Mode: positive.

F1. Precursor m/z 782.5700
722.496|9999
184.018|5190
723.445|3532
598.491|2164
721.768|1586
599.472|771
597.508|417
Ion formula probably C44H81NO8P+. A better scan would help confirm this. Much of the strong signal is not assigned to this ion. Elutes at 19.2 min.

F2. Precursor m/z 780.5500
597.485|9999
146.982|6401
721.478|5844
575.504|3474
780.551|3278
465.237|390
Ion C42H80NNaO8P+, likely [M+Na]+ of C42H80NO8P; structure open. Likely class: Glycerophospholipids. Elutes at 18.8 min.
Peak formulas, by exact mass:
780.551: C42H80NNaO8P+ (precursor)
721.478: C39H71NaO8P+ (loss of C3H9N)
575.504: C37H67O4+
146.982: C2H5NaO4P+

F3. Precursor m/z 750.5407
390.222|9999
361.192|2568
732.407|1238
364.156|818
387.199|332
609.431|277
Ion formula probably C43H77NO7P+. Elutes at 20.4 min.

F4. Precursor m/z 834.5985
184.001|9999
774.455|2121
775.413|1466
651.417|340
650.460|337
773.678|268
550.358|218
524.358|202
Ion C48H85NO8P+, likely [M+H]+ of C48H84NO8P; structure open. Elutes at 20.1 min.
Peak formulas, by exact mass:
184.001: C3H7NO6P+

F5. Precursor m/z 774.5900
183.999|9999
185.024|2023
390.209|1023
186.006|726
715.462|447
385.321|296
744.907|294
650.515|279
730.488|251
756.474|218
Ion formula probably C46H80NO8+. A better scan would help confirm this. Elutes at 19.9 min.

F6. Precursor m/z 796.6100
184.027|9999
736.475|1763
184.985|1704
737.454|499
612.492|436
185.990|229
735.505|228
Ion formula probably C46H85NO7P+. What was isolated is the M+2 isotope of that ion. Elutes at 20.0 min.

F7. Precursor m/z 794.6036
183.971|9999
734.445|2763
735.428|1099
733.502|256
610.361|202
Ion formula probably C46H85NO7P+. Another ion of the same compound would help confirm this. Much of the strong signal is not assigned to this ion. Elutes at 20.3 min.

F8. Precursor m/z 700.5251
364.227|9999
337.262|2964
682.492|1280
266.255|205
Probably PE 34:1, C39H76NO8P, as [M+H-H2O]+. A better scan would help confirm this. Elutes at 20.4 min.
Peak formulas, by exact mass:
682.492: C39H71O7P+•
364.227: C24H30NO2+
337.262: C20H35NO3+•

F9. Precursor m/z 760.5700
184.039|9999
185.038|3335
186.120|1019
Ion formula probably C45H78NO8+. Elutes at 19.2 min.
Peak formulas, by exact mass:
184.039: C11H6NO2+

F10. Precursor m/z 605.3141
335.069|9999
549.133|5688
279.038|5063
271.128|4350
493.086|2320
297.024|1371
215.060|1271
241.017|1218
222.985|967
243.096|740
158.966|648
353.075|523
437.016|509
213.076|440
Ion formula C33H51O6P2+; adduct and structure open. A better scan would help confirm this. Elutes at 20.0 min.

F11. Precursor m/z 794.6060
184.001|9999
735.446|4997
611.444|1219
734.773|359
A weak lead: PC 38:3, C46H86NO8P, [M+H-H2O]+. A better scan would help confirm this. Elutes at 20.0 min.
Peak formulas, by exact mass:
611.444: C35H64O6P+ (loss of C11H21NO)
184.001: C3H7NO6P+

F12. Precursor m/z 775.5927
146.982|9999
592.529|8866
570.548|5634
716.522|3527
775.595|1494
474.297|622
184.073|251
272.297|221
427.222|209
Ion formula probably C42H84N2O8P+. A better scan would help confirm this. Elutes at 19.3 min.
Peak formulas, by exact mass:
775.595: C42H84N2O8P+ (precursor)
716.522: C39H75NO8P+ (loss of C3H9N)
592.529: C37H70NO4+ (loss of C5H14NO4P)
474.297: C24H45NO6P+

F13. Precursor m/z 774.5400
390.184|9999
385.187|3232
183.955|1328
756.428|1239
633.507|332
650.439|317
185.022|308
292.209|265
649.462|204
Ion formula C45H77NO7P+; adduct and structure open. Likely class: Glycerophospholipids. A better scan would help confirm this. Elutes at 19.7 min.

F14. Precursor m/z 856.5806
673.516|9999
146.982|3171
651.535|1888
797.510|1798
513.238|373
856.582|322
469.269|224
A weak lead: PC 40:6, C48H84NO8P, [M+Na]+. Elutes at 20.1 min.
Peak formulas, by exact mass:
856.582: C48H84NNaO8P+ (precursor)
797.510: C45H75NaO8P+ (loss of C3H9N)
146.982: C2H5NaO4P+

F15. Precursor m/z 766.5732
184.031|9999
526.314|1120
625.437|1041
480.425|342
Ion formula probably C44H81NO7P+. Likely class: Glycerophospholipids. Elutes at 19.6 min.

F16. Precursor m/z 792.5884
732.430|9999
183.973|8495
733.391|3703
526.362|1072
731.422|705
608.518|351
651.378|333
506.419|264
Ion formula probably C46H83NO7P+. Much of the strong signal is not assigned to this ion. Elutes at 19.9 min.

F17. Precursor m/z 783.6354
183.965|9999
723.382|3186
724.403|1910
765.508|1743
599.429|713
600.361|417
Ion formula probably C45H88N2O6P+. A better scan would help confirm this. Much of the strong signal is not assigned to this ion. Elutes at 20.7 min.

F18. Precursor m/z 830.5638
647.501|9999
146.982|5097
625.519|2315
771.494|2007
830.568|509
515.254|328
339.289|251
Ion C46H82NNaO8P+, likely [M+Na]+ of C46H82NO8P; structure open. Likely class: Glycerophospholipids. Elutes at 18.8 min.
Peak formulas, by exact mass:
830.568: C46H82NNaO8P+ (precursor)
771.494: C43H73NaO8P+ (loss of C3H9N)
146.982: C2H5NaO4P+

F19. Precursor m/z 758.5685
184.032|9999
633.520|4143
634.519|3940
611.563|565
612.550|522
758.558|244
Ion formula probably C42H81NO8P+. A better scan would help confirm this. Elutes at 20.0 min.

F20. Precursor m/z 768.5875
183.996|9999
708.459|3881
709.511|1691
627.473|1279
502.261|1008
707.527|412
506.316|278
Ion formula probably C44H83NO7P+. A better scan would help confirm this. Elutes at 20.2 min.

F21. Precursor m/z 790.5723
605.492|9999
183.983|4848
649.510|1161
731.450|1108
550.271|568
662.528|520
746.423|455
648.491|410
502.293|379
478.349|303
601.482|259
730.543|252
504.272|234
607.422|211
Ion formula probably C46H81NO7P+. A better scan would help confirm this. Elutes at 19.2 min.
Peak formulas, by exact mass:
662.528: C40H73NO4P+ (loss of C6H8O3)

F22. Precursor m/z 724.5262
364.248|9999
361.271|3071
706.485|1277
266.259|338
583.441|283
Ion formula probably C41H75NO7P+. Likely class: Glycerophospholipids. Elutes at 20.1 min.
Peak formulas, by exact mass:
364.248: C21H34NO4+

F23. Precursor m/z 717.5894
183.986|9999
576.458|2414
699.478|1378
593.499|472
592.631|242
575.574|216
Ion formula probably C40H82N2O6P+. A better scan would help confirm this. Much of the strong signal is not assigned to this ion. Elutes at 19.3 min.

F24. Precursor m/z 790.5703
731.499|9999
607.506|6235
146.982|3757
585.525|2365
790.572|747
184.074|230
Ion C44H82NNaO7P+, likely [M+Na]+ of C44H82NO7P; structure open. Likely class: Glycerophospholipids. Elutes at 19.9 min.
Peak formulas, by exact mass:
790.572: C44H82NNaO7P+ (precursor)
731.499: C41H73NaO7P+ (loss of C3H9N)
585.525: C39H69O3+
146.982: C2H5NaO4P+

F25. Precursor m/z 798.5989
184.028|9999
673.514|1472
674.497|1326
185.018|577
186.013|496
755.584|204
Ion formula probably C45H85NO8P+. Elutes at 20.1 min.
Peak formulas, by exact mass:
673.514: C38H74O7P+ (loss of C7H11NO)
184.028: C8H9O3P+•

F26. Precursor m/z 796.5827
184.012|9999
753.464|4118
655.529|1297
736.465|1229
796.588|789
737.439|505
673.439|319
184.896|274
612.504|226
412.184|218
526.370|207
Ion formula probably C45H83NO8P+. A better scan would help confirm this. Elutes at 19.8 min.

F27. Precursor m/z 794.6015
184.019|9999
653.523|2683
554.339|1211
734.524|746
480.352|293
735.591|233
Ion formula probably C46H85NO7P+. A better scan would help confirm this. Much of the strong signal is not assigned to this ion. Elutes at 21.0 min.

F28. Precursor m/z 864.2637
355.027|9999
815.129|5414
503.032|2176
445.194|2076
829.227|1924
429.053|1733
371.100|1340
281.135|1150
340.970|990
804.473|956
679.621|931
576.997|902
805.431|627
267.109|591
Reads as siloxane background ion. A better scan would help confirm this. Elutes at 18.8 min.

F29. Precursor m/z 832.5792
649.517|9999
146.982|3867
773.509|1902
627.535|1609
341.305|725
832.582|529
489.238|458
A weak lead: PC 38:4, C46H84NO8P, [M+Na]+. Elutes at 20.7 min.
Peak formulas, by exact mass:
832.582: C46H84NNaO8P+ (precursor)
773.509: C43H75NaO8P+ (loss of C3H9N)
489.238: C25H39NaO6P+
341.305: C21H41O3+
146.982: C2H5NaO4P+

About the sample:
Source: Homo sapiens
MS platform: LTQ Velos ETD
This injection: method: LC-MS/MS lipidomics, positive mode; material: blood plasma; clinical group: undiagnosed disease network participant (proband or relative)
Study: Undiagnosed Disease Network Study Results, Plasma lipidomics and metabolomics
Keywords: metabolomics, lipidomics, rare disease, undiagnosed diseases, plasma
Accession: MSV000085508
